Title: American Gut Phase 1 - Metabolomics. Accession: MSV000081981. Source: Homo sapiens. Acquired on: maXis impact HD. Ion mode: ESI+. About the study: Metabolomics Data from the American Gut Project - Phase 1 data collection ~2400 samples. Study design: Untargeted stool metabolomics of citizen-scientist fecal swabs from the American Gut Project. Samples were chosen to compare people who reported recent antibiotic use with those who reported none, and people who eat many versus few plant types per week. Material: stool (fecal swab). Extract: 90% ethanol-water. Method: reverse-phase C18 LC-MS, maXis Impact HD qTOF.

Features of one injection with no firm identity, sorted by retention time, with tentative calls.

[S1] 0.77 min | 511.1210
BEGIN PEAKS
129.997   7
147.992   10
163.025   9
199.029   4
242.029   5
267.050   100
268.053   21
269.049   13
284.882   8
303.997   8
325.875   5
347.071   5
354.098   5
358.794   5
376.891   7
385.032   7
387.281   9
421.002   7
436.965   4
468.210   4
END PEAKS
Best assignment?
Best ion formula, uncertain: C24H24NaO11+.
Fragment ions: 347.071 = C15H16NaO8+; 269.049 = C8H13O10+; 267.050 = C12H11O7+

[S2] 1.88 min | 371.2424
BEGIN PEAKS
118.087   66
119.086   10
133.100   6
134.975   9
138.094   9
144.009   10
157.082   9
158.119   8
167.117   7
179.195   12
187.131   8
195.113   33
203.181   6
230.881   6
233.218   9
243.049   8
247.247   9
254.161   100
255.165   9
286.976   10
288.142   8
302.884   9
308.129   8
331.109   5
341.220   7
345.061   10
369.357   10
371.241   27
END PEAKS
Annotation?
By mass alone: 118.087 C5H12NO2+.

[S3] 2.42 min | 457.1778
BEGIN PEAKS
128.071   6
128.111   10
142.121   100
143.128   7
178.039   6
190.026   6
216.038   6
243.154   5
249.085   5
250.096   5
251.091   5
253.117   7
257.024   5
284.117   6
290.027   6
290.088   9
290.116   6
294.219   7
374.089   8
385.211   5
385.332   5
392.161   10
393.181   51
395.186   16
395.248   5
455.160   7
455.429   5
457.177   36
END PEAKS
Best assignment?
By mass alone: 143.128 C6H15N4+, 128.071 C6H10NO2+.

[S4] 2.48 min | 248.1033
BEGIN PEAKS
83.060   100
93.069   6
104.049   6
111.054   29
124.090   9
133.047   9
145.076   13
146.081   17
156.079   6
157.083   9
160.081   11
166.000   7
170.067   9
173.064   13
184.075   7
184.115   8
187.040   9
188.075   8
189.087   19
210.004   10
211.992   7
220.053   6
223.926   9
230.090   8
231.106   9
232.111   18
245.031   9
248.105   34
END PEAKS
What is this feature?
Best ion formula, uncertain: C12H14N3O3+.
Fragment ions: 248.105 = C12H14N3O3+ precursor; 230.090 = C12H12N3O2+ (H2O lost); 145.076 = C9H9N2+; 111.054 = C5H7N2O+; 104.049 = C7H6N+; 93.069 = C7H9+; 83.060 = C4H7N2+

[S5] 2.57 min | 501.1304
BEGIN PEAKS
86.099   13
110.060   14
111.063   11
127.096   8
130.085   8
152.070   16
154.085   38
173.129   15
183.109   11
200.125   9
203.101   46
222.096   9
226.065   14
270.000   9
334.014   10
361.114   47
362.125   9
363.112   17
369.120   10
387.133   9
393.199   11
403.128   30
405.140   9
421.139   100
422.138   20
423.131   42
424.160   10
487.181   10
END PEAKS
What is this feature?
By mass alone: 110.060 C6H8NO+.

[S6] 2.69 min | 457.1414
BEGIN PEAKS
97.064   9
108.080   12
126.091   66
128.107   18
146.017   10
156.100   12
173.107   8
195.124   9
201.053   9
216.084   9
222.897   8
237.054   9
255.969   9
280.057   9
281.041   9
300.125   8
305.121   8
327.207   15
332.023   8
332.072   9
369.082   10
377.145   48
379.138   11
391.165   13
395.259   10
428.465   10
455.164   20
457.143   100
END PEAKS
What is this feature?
By mass alone: 128.107 C7H14NO+, 126.091 C7H12NO+, 108.080 C7H10N+.

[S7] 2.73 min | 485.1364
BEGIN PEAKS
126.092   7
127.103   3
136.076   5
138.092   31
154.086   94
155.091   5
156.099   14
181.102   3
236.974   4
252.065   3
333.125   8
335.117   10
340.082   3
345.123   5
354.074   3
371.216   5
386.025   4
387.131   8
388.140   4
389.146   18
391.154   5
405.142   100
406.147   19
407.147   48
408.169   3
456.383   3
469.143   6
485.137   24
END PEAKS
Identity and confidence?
Reads as metal adduct ion.

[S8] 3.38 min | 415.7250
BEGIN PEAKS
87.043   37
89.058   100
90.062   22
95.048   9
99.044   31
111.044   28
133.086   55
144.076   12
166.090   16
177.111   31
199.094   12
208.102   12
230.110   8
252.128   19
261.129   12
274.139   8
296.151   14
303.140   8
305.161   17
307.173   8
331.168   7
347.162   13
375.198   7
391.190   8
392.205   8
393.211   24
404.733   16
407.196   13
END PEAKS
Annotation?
By mass alone: 87.043 C4H7O2+.

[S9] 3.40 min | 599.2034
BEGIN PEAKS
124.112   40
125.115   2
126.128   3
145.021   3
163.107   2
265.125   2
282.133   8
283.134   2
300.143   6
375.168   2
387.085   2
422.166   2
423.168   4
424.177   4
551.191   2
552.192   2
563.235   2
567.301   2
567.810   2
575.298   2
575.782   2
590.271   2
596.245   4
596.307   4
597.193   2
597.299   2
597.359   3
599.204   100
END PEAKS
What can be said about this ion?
By mass alone: 126.128 C8H16N+, 124.112 C8H14N+.

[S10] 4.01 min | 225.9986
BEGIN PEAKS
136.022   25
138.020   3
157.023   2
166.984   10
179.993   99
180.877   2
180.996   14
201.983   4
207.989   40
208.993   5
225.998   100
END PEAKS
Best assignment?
C9H8NO2S2+; most likely C9H7NO2S2 as [M+H]+. No structure assigned. This spectrum alone may not be enough to confirm it.
Chance of each structure for C9H7NO2S2 [M+H]+: 2-(1,3-benzothiazol-2-ylsulfanyl)acetic acid, O=C(O)CSc1nc2ccccc2s1: 0.52; other: 0.48
Fragment ions: 225.998 = C9H8NO2S2+ precursor; 179.993 = C8H6NS2+ (CH2O2 lost); 136.022 = C7H6NS+ (C2H2O2S lost)

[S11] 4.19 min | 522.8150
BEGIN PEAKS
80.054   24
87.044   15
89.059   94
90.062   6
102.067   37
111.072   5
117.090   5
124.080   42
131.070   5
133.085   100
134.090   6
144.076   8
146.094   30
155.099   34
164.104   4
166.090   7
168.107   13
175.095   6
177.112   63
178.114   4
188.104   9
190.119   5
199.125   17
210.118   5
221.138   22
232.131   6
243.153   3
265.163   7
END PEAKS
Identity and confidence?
By mass alone: 131.070 C6H11O3+, 89.059 C4H9O2+, 87.044 C4H7O2+. Often a marker: 89.059 (polyethylene glycol unit); isomers are possible.

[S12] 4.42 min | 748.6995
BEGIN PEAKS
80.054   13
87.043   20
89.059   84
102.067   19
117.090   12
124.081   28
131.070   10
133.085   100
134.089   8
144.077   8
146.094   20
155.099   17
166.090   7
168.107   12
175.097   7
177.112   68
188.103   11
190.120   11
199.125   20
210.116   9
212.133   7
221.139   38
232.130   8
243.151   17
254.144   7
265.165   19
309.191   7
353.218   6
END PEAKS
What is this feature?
By mass alone: 89.059 C4H9O2+, 87.043 C4H7O2+. Often a marker: 89.059 (polyethylene glycol unit); isomers are possible.

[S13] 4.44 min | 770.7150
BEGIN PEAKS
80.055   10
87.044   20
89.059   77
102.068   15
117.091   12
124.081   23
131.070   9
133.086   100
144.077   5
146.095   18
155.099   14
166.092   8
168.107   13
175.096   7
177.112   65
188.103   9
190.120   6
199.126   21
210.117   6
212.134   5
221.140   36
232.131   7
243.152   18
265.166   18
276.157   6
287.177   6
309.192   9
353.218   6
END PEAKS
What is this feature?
By mass alone: 131.070 C6H11O3+, 89.059 C4H9O2+, 87.044 C4H7O2+. Often a marker: 89.059 (polyethylene glycol unit); isomers are possible.

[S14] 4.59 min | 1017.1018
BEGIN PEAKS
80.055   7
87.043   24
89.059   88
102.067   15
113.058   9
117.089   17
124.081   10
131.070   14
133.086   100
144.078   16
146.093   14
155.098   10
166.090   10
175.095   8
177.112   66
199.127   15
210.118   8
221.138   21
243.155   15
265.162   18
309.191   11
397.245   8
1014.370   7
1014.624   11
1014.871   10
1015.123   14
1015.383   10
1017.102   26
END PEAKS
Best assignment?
By mass alone: 131.070 C6H11O3+, 89.059 C4H9O2+, 87.043 C4H7O2+. Often a marker: 89.059 (polyethylene glycol unit); isomers are possible.

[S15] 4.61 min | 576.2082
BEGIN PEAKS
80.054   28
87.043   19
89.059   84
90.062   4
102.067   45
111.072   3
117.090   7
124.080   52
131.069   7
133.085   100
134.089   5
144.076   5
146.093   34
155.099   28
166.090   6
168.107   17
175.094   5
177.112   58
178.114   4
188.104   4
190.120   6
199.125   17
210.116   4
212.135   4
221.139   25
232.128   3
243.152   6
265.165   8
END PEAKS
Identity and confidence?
By mass alone: 89.059 C4H9O2+, 87.043 C4H7O2+. Often a marker: 89.059 (polyethylene glycol unit); isomers are possible.
